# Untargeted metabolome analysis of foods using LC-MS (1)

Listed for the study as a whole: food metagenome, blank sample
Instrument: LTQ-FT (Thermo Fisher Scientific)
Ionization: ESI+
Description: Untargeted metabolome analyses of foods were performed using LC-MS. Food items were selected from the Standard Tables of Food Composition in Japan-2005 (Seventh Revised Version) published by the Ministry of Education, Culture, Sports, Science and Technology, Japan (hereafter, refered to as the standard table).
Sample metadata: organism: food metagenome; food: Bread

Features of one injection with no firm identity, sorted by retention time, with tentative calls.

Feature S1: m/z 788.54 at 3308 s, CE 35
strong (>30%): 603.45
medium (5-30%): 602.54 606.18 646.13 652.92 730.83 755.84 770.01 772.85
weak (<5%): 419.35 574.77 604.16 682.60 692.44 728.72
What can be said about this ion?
Best ion formula, uncertain: C42H79NO10P+. This scan alone may not settle the call. The spectrum may be mixed.

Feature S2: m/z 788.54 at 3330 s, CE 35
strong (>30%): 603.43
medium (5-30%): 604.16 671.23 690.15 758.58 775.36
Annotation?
Best ion formula, uncertain: C42H79NO10P+. This scan alone may not settle the call. Estimated probability 0.73. The spectrum may be mixed.

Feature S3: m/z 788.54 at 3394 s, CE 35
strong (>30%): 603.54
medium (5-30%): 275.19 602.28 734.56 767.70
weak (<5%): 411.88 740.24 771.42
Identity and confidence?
C42H79NO10P+; most likely C42H78NO10P as [M+H]+. No structure assigned. Estimated probability 0.74. The spectrum may be mixed.

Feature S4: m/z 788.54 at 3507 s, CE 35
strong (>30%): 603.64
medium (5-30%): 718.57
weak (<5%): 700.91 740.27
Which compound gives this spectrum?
Best ion formula, uncertain: C42H79NO10P+. This scan alone may not settle the call. The spectrum may be mixed.

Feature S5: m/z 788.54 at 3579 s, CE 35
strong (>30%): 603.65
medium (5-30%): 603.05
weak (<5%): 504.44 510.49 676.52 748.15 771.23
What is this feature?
Best ion formula, uncertain: C42H79NO10P+. The spectrum may be mixed.

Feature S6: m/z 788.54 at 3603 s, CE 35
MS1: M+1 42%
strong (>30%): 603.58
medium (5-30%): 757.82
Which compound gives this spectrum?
C42H79NO10P+; most likely C42H78NO10P as [M+H]+. No structure assigned. This scan alone may not settle the call. Estimated probability 0.81.

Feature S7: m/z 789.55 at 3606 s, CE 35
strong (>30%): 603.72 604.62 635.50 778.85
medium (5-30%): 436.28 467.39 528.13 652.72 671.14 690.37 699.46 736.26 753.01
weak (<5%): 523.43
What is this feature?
Best ion formula, uncertain: C42H79NO10P+. What was isolated is the M+1 isotope of that ion. The spectrum may be mixed.

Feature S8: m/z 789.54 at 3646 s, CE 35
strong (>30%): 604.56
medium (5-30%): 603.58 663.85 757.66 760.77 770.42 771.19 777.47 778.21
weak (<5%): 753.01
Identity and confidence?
Tentatively the lipid PS 36:2 (C42H78NO10P, [M+H]+). What was isolated is the M+1 isotope of that ion. Estimated probability 0.52. The spectrum may be mixed.

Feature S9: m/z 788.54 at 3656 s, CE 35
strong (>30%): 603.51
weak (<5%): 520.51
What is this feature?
Best ion formula, uncertain: C42H79NO10P+. This scan alone may not settle the call. Estimated probability 0.74. The spectrum may be mixed.

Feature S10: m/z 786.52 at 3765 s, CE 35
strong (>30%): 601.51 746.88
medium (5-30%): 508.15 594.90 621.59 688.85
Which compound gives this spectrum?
Best ion formula, uncertain: C42H77NO10P+. Estimated probability 0.55. The spectrum may be mixed.

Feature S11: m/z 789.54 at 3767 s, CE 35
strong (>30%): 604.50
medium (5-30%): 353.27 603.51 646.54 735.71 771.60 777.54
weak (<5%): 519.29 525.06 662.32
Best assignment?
Tentatively the lipid PS 36:2 (C42H78NO10P, [M+H]+). What was isolated is the M+1 isotope of that ion. Estimated probability 0.51. The spectrum may be mixed.

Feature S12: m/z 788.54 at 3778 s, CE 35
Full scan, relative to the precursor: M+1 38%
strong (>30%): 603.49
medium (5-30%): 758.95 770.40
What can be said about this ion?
Best ion formula, uncertain: C42H79NO10P+. This scan alone may not settle the call. Estimated probability 0.79.

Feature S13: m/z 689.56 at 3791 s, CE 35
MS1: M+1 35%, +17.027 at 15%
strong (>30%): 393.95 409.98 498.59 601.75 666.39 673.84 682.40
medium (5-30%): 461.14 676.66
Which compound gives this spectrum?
Reads as inorganic or metal-containing ion. Estimated probability 0.65.

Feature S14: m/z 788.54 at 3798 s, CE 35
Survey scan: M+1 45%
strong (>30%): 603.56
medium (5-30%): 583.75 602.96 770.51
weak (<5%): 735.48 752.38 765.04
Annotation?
Best ion formula, uncertain: C42H79NO10P+. This scan alone may not settle the call. Estimated probability 0.74.

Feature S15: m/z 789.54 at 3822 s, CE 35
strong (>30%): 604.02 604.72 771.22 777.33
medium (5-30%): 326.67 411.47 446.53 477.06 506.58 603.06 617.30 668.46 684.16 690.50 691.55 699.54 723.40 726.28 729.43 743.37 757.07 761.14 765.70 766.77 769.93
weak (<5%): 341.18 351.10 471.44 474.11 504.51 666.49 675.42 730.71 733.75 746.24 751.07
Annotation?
Best ion formula, uncertain: C42H79NO10P+. What was isolated is the M+1 isotope of that ion. The spectrum may be mixed.

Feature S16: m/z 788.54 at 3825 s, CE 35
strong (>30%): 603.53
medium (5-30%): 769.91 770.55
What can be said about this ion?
Best ion formula, uncertain: C42H79NO10P+. Estimated probability 0.79. The spectrum may be mixed.
